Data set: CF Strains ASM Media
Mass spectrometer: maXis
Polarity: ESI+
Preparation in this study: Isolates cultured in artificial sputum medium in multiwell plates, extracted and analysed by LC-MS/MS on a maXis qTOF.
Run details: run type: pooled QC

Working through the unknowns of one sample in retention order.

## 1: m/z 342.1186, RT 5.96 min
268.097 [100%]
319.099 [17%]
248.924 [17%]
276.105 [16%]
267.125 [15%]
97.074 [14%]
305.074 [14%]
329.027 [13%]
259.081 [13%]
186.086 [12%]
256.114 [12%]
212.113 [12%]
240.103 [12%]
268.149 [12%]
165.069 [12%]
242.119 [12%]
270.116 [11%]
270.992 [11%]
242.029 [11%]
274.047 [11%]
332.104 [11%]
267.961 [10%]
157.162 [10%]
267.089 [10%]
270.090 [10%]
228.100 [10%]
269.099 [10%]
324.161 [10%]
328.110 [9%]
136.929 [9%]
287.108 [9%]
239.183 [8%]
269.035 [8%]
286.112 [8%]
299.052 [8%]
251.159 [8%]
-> Ranked ion formulas (unconfirmed): C16H24NO3S2+ 0.09.

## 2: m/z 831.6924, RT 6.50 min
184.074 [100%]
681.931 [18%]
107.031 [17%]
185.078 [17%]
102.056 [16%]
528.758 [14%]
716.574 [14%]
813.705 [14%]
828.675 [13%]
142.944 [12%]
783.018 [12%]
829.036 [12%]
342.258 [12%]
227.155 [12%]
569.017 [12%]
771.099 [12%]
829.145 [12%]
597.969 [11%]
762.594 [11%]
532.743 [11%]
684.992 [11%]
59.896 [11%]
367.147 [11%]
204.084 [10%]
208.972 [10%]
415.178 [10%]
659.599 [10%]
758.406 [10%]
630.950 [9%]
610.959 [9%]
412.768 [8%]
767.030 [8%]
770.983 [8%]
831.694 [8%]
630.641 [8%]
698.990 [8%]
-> Best ion formula, uncertain: C47H96N2O7P+. A better scan would help confirm this.

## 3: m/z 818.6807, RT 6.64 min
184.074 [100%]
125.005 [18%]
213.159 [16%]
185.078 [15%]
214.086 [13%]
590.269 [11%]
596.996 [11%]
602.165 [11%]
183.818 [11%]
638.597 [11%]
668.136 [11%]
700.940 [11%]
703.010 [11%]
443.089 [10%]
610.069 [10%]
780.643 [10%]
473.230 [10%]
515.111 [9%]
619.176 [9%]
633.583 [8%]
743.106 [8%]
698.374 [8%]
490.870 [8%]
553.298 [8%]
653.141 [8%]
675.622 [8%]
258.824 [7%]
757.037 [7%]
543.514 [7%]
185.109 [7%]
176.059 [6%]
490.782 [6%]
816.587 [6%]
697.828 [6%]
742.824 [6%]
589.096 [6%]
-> Best ion formula, uncertain: C46H94N2O7P+. What was isolated is the M+1 isotope of that ion.

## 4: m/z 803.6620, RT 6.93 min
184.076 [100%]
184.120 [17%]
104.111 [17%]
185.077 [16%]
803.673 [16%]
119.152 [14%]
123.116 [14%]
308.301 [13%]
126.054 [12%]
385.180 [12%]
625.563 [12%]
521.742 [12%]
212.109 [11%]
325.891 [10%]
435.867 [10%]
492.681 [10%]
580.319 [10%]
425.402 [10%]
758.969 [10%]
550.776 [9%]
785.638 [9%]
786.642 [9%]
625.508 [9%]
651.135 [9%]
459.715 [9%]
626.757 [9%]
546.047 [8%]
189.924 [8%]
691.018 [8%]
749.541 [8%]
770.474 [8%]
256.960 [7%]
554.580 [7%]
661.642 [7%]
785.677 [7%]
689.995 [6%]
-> Best ion formula, uncertain: C45H92N2O7P+.
Peak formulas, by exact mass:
- m/z 803.673 C45H92N2O7P+ precursor
- m/z 786.642 C45H89NO7P+ (NH3 lost)
- m/z 184.076 C12H10NO+
- m/z 126.054 C6H8NO2+
- m/z 123.116 C9H15+

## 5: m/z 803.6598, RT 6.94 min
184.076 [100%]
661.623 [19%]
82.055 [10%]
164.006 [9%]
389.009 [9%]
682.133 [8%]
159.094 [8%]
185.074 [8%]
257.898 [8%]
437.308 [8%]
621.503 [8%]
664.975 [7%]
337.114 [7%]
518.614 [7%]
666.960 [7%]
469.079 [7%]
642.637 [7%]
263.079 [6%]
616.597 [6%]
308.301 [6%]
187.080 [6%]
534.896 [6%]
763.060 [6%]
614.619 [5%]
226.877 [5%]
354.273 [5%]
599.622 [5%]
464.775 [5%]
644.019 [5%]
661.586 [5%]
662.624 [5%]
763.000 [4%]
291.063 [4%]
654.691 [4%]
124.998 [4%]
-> Best ion formula, uncertain: C45H92N2O7P+.
Peak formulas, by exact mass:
- m/z 642.637 C40H84NO4+
- m/z 614.619 C42H80NO+
- m/z 263.079 C9H16N2O5P+
- m/z 184.076 C12H10NO+

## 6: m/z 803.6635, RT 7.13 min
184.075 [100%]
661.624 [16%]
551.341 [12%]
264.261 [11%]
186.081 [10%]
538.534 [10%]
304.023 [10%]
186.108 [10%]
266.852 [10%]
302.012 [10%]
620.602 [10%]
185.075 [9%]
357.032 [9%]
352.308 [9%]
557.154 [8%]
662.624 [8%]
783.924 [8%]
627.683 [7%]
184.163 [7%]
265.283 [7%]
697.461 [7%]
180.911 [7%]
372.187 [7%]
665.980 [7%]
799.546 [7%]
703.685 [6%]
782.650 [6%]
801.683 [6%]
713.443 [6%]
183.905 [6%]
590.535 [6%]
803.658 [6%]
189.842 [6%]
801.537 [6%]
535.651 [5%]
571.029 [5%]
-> Best ion formula, uncertain: C45H92N2O7P+.
Peak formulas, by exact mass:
- m/z 803.658 C45H92N2O7P+ precursor
- m/z 703.685 C42H92N2O3P+ (C3O4 lost)
- m/z 662.624 C39H85NO4P+

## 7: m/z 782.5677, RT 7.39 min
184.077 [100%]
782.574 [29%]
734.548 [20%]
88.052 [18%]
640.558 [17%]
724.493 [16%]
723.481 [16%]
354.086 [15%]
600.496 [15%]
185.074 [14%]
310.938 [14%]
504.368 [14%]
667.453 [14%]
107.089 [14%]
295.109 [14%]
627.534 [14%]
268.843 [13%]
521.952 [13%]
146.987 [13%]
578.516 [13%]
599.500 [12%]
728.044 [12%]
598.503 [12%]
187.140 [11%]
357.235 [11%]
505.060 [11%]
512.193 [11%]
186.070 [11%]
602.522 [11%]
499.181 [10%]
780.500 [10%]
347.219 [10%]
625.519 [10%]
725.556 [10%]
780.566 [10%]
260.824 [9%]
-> Best ion formula, uncertain: C44H81NO8P+. Likely class: Glycerophospholipids.
Peak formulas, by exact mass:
- m/z 734.548 C43H77NO6P+ (CH4O2 lost)
- m/z 724.493 C40H71NO8P+ (C4H10 lost)
- m/z 627.534 C41H71O4+
- m/z 602.522 C35H73NO4P+
- m/z 578.516 C36H68NO4+
- m/z 504.368 C30H50NO5+
- m/z 295.109 C15H20O4P+
- m/z 184.077 C12H10NO+

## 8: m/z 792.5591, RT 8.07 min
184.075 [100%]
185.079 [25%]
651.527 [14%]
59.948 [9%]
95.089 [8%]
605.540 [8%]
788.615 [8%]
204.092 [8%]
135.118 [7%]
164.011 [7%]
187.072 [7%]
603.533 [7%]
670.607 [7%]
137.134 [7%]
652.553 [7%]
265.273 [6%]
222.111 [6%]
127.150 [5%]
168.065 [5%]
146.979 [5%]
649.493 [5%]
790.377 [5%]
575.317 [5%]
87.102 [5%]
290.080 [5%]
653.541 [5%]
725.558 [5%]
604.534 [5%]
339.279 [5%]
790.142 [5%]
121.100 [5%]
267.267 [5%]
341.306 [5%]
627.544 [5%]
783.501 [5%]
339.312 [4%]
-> Best ion formula, uncertain: C45H79NO8P+.
Peak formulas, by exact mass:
- m/z 649.493 C39H70O5P+
- m/z 603.533 C39H71O4+
- m/z 341.306 C21H41O3+
- m/z 267.267 C18H35O+
- m/z 222.111 C12H16NO3+
- m/z 187.072 C5H16O5P+
- m/z 184.075 C12H10NO+
- m/z 168.065 C8H10NO3+
- m/z 164.011 C4H7NO4P+
- m/z 137.134 C10H17+
- m/z 121.100 C9H13+

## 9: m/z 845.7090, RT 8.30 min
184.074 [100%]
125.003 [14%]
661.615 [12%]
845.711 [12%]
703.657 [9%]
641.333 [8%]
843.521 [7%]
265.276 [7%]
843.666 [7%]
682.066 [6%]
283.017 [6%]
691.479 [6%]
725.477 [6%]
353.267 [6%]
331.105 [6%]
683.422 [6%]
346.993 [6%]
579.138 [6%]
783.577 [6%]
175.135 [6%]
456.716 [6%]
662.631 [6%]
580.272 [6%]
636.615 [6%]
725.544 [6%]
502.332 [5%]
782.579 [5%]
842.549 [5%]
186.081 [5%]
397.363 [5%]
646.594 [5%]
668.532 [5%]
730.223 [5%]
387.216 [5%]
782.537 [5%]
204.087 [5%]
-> A weak lead: PC O-40:2, C48H94NO7P, [M+NH4]+.
Peak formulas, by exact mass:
- m/z 845.711 C48H98N2O7P+ precursor
- m/z 184.074 C5H15NO4P+

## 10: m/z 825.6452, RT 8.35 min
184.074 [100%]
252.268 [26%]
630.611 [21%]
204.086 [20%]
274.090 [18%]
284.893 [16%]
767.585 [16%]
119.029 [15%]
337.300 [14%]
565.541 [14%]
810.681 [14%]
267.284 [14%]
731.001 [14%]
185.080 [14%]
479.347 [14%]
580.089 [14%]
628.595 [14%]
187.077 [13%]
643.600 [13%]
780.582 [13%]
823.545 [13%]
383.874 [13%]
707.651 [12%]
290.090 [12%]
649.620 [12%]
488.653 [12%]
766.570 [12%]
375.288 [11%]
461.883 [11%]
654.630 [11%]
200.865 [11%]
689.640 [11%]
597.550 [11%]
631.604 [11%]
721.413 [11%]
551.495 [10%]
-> Best ion formula, uncertain: C47H90N2O7P+. A better scan would help confirm this.
Peak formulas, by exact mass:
- m/z 766.570 C44H81NO7P+ (C3H9N lost)
- m/z 252.268 C17H34N+
- m/z 184.074 C5H15NO4P+

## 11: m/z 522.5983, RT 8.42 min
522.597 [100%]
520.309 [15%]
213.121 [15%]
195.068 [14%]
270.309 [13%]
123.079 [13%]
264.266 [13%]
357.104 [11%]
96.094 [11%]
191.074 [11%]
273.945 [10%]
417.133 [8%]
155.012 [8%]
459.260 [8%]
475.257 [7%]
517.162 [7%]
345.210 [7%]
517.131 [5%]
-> Best ion formula, uncertain: C36H76N+. A better scan would help confirm this.

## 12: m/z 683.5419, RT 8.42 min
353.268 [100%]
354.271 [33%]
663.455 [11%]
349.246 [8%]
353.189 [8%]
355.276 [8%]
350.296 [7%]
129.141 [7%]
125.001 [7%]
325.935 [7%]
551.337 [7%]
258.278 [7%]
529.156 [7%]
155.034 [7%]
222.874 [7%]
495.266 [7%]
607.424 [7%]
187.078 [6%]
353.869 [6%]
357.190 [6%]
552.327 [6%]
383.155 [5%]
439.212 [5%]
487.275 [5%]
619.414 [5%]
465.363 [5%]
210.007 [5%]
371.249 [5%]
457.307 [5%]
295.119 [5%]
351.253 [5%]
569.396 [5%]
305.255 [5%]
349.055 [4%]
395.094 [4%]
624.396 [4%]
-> The ion is C38H76NaO8+. A better scan would help confirm this.
Peak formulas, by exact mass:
- m/z 155.034 C7H7O4+

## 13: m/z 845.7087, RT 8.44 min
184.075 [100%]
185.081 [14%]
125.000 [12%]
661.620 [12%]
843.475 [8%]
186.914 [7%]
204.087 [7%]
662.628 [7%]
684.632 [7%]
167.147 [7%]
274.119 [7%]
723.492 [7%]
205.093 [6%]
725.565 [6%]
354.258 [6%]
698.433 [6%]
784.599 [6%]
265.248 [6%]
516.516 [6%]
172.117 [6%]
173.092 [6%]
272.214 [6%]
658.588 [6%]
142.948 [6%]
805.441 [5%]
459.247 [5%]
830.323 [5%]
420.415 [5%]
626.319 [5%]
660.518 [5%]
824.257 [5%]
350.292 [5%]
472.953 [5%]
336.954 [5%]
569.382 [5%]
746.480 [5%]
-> Best ion formula, uncertain: C48H98N2O7P+.
Peak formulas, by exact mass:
- m/z 684.632 C45H82NO3+
- m/z 662.628 C46H80NO+
- m/z 658.588 C39H81NO4P+
- m/z 516.516 C35H66NO+
- m/z 274.119 C12H21NO4P+
- m/z 173.092 C7H13N2O3+
- m/z 125.000 C2H6O4P+

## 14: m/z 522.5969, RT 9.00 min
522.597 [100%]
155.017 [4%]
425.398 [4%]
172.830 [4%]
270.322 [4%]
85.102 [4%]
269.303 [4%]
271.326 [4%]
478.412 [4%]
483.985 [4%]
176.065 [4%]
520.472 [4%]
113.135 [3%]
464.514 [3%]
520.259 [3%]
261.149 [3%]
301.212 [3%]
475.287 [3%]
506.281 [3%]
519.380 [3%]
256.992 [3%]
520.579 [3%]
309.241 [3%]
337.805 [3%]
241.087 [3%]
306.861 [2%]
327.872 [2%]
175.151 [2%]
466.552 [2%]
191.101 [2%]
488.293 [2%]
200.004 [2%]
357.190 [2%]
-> Best ion formula, uncertain: C36H76N+.

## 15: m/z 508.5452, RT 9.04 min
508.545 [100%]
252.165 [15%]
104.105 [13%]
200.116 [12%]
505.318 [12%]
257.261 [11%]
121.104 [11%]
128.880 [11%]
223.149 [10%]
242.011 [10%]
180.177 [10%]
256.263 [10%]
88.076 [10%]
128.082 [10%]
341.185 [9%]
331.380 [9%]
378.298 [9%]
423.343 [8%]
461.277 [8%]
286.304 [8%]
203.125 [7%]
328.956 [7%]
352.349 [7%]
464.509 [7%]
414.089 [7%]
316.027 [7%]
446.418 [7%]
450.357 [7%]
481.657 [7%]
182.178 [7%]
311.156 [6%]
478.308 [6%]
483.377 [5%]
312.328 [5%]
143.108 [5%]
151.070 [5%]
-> Best ion formula, uncertain: C34H70NO+. A better scan would help confirm this.

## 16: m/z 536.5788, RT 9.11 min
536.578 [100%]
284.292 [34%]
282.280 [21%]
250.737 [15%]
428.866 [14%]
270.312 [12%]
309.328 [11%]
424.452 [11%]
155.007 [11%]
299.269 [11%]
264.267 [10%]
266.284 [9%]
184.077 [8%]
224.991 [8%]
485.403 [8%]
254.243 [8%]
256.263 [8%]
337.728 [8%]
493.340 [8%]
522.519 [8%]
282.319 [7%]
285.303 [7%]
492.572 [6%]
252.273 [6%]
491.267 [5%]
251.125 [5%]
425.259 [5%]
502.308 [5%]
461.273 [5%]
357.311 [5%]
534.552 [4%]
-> Best ion formula, uncertain: C36H74NO+.
